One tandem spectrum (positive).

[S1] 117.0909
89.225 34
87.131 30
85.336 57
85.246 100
Tentative composition C6H13O2+. This scan alone may not settle the call. Observed at 4.2 min.

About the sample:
Source: Homo sapiens
Mass spectrometer: maXis
Preparation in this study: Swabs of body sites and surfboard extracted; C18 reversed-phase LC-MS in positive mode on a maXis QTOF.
Method: C18 reversed phase, positive mode, maXis
Material: skin swab: Nose
Title: Surferbiome Ireland
Keywords: surfer, american gut
Accession: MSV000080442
